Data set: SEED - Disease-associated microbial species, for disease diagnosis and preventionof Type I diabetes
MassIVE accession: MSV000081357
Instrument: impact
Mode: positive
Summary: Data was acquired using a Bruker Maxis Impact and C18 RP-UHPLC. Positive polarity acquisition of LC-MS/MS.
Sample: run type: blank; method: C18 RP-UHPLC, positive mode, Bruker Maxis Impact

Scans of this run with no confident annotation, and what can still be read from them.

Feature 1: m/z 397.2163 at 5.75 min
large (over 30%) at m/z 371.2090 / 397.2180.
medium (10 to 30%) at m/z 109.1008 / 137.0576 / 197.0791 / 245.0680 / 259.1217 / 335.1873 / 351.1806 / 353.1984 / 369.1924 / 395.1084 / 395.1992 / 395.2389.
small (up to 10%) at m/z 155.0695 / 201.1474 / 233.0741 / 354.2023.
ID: Unknown.

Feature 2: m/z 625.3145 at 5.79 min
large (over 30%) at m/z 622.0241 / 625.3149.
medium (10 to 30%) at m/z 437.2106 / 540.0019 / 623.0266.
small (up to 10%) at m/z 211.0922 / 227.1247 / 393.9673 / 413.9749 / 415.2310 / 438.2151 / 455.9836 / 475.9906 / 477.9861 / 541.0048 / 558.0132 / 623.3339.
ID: Best ion formula, uncertain: C30H50NaO12+. This scan alone may not settle the call. Much of the strong signal is not assigned to this ion.

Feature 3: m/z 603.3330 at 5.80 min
large (over 30%) at m/z 125.0950 [C8H13O+] / 171.0999 [C9H15O3+] / 189.1105 [C9H17O4+] / 227.1256 [C12H19O4+] / 397.2189 [C21H33O7+] / 415.2296 [C21H35O8+].
medium (10 to 30%) at m/z 153.0894 [C9H13O2+] / 228.1293 / 245.1357 / 398.2209 / 416.2313 / 567.3116 [C30H47O10+ (loss of 2 H2O)] / 585.3217 [C30H49O11+ (loss of H2O)].
small (up to 10%) at m/z 97.1005 [C7H13+] / 335.2170 / 379.2079 [C21H31O6+] / 549.3011 [C30H45O9+ (loss of 3 H2O)] / 601.3651.
ID: Best ion formula, uncertain: C30H51O12+.

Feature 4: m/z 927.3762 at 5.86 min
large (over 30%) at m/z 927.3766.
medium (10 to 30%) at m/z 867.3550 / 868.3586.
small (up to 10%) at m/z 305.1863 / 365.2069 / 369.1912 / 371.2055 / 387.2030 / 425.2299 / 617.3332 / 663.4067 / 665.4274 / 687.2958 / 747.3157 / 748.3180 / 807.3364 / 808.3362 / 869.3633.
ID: Precursor loses C2H4O2 to 867.3550, C6H12O6 to 747.3157.

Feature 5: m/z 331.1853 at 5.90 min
large (over 30%) at m/z 95.0855 [C7H11+] / 105.0333 [C7H5O+] / 149.0582 / 229.0746 / 247.0817 / 329.1677 / 331.1857 [precursor].
medium (10 to 30%) at m/z 81.0692 / 107.0846 / 109.1007 / 121.0991 / 133.1003 / 135.1162 / 149.1307 / 161.1315 / 217.0731 / 231.0895 / 245.0681.
ID: Best ion formula, uncertain: C18H28NaO4+. This scan alone may not settle the call.
Candidates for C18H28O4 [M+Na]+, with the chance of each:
- 2-(2-heptoxyethoxy)ethyl benzoate, CCCCCCCOCCOCCOC(=O)c1ccccc1 31%
- other 69%

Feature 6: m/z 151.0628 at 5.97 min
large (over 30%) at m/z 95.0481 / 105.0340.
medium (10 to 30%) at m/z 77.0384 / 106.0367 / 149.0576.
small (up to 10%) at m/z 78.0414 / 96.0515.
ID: Likely formula C6H6N4O ([M+H]+, ion C6H7N4O+). This scan alone may not settle the call.

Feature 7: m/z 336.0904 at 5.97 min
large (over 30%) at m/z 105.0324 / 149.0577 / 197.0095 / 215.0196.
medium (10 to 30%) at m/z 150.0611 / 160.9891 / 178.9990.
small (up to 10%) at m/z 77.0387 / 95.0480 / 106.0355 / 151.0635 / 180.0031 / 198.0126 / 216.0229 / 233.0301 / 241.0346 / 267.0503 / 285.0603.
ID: Reads as calcium adduct ion (CaC11H22NO8+).

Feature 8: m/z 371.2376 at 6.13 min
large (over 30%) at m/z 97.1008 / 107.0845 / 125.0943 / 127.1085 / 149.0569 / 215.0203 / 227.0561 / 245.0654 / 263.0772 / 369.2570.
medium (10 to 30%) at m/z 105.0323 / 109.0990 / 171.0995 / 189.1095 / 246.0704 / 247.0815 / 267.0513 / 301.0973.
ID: By mass alone: 97.1008 C7H13+.

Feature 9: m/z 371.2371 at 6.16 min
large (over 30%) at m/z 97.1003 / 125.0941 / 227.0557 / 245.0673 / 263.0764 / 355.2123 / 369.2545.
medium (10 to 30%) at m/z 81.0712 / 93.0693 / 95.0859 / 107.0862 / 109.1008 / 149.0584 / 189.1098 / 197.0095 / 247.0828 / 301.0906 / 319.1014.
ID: By mass alone: 107.0862 C8H11+, 97.1003 C7H13+, 81.0712 C6H9+.

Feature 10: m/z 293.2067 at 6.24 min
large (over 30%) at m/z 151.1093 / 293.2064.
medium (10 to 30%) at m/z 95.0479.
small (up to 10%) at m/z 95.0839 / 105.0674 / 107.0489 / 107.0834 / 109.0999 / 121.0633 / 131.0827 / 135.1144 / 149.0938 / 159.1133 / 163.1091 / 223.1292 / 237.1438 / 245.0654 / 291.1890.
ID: Candidate ion formulas, none certain: C13H29N2O5+ (96% of fragment height). The first would be C13H28N2O5 as [M+H]+. If C13H29N2O5+: peaks explained: 237.1438 C9H21N2O5+, 223.1292 C8H19N2O5+, 163.1091 C6H15N2O3+, 159.1133 C7H15N2O2+, 151.1093 C5H15N2O3+, 149.0938 C5H13N2O3+, 135.1144 C5H15N2O2+, 131.0827 C5H11N2O2+, 121.0633 C8H9O+, 109.0999 C8H13+, 107.0834 C3H11N2O2+, 107.0489 C7H7O+, 105.0674 C3H9N2O2+, 95.0839 C7H11+, 95.0479 C6H7O+.

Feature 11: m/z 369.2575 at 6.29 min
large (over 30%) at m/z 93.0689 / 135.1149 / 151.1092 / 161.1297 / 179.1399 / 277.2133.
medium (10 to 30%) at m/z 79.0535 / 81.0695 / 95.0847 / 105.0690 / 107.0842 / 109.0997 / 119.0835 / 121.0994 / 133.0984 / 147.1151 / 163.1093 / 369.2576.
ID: Candidate ion formulas, none certain: C19H38NaO5+ (100% of fragment height).

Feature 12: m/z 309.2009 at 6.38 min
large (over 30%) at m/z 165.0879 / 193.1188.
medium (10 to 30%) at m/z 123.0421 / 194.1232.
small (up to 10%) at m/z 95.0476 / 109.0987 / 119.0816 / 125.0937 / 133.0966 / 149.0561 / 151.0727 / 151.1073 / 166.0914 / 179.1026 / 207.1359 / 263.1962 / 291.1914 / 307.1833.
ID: Candidate ion formulas, none certain: C13H29N2O6+ (77% of fragment height).

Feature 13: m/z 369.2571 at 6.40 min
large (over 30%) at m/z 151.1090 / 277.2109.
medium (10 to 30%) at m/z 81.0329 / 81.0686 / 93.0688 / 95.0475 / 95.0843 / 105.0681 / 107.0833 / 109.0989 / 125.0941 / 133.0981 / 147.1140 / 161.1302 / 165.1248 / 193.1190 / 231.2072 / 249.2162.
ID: No annotation.

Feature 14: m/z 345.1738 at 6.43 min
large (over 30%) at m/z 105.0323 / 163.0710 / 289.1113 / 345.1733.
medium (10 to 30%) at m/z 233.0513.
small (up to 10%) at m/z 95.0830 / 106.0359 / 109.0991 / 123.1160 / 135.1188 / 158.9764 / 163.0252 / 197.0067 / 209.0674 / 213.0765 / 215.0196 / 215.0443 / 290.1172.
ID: Precursor loses C4H8 to 289.1113. By mass alone: 135.1188 C10H15+.

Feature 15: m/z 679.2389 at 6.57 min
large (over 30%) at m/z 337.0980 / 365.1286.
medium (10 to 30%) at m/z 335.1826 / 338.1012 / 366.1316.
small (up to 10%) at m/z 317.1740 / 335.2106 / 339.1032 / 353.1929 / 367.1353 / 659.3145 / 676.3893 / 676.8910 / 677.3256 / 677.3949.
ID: Candidate ion formulas, none certain: C36H39O13+ (75% of fragment height).

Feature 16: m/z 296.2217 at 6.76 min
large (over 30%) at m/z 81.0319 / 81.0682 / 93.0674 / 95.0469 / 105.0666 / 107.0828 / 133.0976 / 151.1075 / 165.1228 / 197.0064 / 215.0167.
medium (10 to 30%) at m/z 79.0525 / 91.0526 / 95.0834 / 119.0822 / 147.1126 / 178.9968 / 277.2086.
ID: No confident match or formula.

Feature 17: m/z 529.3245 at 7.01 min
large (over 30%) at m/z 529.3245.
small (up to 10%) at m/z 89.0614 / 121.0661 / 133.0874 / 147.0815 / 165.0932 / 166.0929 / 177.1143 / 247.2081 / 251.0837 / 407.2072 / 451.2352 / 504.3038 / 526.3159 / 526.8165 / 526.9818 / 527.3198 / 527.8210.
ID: Best ion formula, uncertain: C26H51NaO7P+. This ion alone may not settle the call.

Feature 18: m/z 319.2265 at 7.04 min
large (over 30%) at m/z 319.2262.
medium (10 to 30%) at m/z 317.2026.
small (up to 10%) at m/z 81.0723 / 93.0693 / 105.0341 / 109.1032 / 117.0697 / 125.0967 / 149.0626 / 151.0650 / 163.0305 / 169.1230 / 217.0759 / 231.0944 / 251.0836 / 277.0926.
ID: The ion is C18H32NaO3+. This ion alone may not settle the call.

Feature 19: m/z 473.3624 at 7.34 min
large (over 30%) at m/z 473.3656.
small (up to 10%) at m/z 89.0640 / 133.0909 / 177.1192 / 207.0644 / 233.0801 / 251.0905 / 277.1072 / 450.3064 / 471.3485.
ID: Best ion formula, uncertain: C30H49O4+. This scan alone may not settle the call.

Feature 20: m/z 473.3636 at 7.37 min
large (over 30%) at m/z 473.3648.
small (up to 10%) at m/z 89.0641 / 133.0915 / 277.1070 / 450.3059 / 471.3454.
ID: Best ion formula, uncertain: C30H49O4+.

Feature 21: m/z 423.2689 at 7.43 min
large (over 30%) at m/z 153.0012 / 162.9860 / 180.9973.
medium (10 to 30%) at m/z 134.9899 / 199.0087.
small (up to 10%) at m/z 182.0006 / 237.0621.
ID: Candidate ion formulas, none certain: C23H39N2O3S+ (87% of fragment height).

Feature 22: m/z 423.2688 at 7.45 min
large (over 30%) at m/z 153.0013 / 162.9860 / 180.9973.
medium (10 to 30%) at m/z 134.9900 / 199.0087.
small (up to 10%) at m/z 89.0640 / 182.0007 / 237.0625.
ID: Candidate ion formulas, none certain: C23H39N2O3S+ (87% of fragment height).

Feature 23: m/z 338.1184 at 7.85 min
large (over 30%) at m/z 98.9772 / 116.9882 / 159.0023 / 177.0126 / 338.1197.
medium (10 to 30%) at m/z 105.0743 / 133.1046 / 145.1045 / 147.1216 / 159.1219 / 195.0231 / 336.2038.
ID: Candidate ion formulas, none certain: C15H20N3O4S+ (94% of fragment height).

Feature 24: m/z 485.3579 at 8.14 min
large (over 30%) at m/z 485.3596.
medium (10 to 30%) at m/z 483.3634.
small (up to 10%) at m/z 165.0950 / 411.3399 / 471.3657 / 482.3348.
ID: Best ion formula, uncertain: C29H50NaO4+. This ion alone may not settle the call.

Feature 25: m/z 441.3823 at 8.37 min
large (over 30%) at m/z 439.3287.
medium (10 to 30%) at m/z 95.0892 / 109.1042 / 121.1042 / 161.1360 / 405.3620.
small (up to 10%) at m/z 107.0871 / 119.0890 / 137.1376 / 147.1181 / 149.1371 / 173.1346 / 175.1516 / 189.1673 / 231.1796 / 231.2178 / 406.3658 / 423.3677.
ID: Precursor loses 2 H2O to 405.3620. By mass alone: 107.0871 C8H11+.
